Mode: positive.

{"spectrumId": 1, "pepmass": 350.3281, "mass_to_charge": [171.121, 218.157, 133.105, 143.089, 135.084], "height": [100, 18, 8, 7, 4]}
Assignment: Best ion formula, uncertain: C19H44NO4+. The call may need more than this one scan. Some main peaks are unassigned, so the spectrum may be mixed. It comes off at 8.6 min.

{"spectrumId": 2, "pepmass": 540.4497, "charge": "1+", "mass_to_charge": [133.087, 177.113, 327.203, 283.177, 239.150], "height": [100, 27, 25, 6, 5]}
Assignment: [M+NH4]+ of C28H58O8; a weak lead is CCCCCCCCCCCCCCOCCOCCOCCOCCOCCOCCOCCO or something close to it. Likely class: Organooxygen compounds. Estimated probability 0.51. It comes off at 8.5 min.
Peaks: 239.150 = C10H23O6+; 283.177 = C12H27O7+; 327.203 = C14H31O8+
Structure candidates for C28H58O8 [M+NH4]+, most likely first: CCCCCCCCCCCCCCOCCOCCOCCOCCOCCOCCOCCO, p=0.51; CCCCCCCCCCCCC(C)OCCOCCOCCOCCOCCOCCOCCO (in silico), p=0.03; other, p=0.46

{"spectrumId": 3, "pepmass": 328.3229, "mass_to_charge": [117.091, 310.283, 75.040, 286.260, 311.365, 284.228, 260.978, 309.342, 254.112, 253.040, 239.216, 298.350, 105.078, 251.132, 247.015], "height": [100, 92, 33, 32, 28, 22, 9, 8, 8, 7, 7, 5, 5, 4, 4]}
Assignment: Best ion formula, uncertain: C20H42NO2+. Some main peaks are unassigned, so the spectrum may be mixed. It comes off at 8.5 min.

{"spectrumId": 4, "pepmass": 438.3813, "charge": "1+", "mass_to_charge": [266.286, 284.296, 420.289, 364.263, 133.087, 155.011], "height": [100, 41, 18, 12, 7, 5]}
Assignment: Best ion formula, uncertain: C23H52NO6+. A better scan would help confirm this. Some main peaks are unassigned, so the spectrum may be mixed. It comes off at 8.5 min.

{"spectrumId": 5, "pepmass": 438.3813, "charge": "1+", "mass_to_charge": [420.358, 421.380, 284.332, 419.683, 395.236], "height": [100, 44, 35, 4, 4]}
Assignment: Best ion formula, uncertain: C23H52NO6+. A better scan would help confirm this. Some main peaks are unassigned, so the spectrum may be mixed. It comes off at 8.5 min.

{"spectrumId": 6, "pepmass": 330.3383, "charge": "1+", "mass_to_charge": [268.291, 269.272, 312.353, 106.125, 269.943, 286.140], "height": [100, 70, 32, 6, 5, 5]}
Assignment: Best ion formula, uncertain: C20H44NO2+. A better scan would help confirm this. Some main peaks are unassigned, so the spectrum may be mixed. It comes off at 8.6 min.

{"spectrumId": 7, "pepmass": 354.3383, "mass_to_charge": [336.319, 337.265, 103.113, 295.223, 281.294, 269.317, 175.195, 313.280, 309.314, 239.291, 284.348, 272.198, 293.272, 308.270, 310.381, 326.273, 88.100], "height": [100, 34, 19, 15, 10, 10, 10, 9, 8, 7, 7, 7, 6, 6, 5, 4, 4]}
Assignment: Best ion formula, uncertain: C22H44NO2+. Some main peaks are unassigned, so the spectrum may be mixed. It comes off at 8.5 min.

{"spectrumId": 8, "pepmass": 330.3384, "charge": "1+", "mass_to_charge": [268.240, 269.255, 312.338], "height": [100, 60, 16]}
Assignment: Composition C20H44NO2+; not identified further. A better scan would help confirm this. Some main peaks are unassigned, so the spectrum may be mixed. It comes off at 8.5 min.

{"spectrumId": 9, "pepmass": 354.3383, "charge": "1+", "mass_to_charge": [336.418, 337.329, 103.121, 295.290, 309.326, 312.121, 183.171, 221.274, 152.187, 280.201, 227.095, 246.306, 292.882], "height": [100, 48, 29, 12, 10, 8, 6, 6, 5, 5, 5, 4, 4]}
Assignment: Best ion formula, uncertain: C22H44NO2+. A better scan would help confirm this. Some main peaks are unassigned, so the spectrum may be mixed. It comes off at 8.4 min.

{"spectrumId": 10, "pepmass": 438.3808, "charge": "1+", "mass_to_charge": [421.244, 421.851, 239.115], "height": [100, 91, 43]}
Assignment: Composition C23H52NO6+; not identified further. A better scan would help confirm this. Some main peaks are unassigned, so the spectrum may be mixed. It comes off at 8.2 min.

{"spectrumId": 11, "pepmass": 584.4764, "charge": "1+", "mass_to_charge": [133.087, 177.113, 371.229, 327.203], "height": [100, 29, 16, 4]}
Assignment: Best ion formula, uncertain: C30H66NO9+. Likely class: Organooxygen compounds. Estimated probability 0.66. It comes off at 8.6 min.
Peaks: 133.087 = C6H13O3+; 177.113 = C8H17O4+; 327.203 = C14H31O8+; 371.229 = C16H35O9+
Structure candidates for C30H62O9 [M+NH4]+, most likely first: CCCCCCCCCCCCCCOCCOCCOCCOCCOCCOCCOCCOCCO, p=0.47; other, p=0.53

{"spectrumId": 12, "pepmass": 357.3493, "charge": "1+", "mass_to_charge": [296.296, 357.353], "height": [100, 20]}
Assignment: [M+H]+ of C21H44N2O2; a weak lead is 3-(hexadecanoylamino)-N,N-dimethylpropan-1-amine oxide, CCCCCCCCCCCCCCCC(=O)NCCC[N+](C)(C)[O-] or something close to it. Estimated probability 0.50. It comes off at 8.2 min.
Peaks: 296.296 = C19H38NO+; 357.353 = C21H45N2O2+ (precursor)
Structure candidates for C21H44N2O2 [M+H]+, most likely first: 3-(hexadecanoylamino)-N,N-dimethylpropan-1-amine oxide, CCCCCCCCCCCCCCCC(=O)NCCC[N+](C)(C)[O-], p=0.50; other, p=0.50

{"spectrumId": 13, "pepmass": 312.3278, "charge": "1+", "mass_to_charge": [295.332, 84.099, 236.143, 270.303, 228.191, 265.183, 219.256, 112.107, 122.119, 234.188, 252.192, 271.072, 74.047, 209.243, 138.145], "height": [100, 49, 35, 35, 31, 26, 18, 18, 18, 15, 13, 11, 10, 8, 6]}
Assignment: Best ion formula, uncertain: C20H42NO+. A better scan would help confirm this. Some main peaks are unassigned, so the spectrum may be mixed. It comes off at 8.6 min.

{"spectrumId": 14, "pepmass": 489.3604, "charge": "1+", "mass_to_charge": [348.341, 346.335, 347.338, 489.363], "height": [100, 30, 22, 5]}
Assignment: Composition C30H49O5+; not identified further. A better scan would help confirm this. Estimated probability 0.90. It comes off at 8.2 min.
Structure candidates for C30H48O5 [M+H]+, most likely first: bayogenin, CC1(C)CCC2(C(=O)O)CCC3(C)C(=CCC4C5(C)CC(O)C(O)C(C)(CO)C5CCC43C)C2C1, p=0.11; other, p=0.89

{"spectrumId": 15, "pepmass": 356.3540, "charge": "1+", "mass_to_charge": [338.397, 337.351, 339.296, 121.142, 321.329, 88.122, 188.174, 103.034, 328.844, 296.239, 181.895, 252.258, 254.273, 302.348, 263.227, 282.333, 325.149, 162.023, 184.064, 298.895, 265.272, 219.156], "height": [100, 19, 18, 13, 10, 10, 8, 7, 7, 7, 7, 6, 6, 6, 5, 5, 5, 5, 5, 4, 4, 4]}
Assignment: Best ion formula, uncertain: C22H46NO2+. Some main peaks are unassigned, so the spectrum may be mixed. It comes off at 8.3 min.

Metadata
Organism: Homo sapiens
Instrument: LTQ Orbitrap Velos
Preparation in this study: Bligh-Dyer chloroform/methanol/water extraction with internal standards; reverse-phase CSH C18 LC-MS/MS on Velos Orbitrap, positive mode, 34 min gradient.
Strain: HEK293T
Treatment: viral protein NSP11 plasmid
Time: 48 h
Material: cells
Project: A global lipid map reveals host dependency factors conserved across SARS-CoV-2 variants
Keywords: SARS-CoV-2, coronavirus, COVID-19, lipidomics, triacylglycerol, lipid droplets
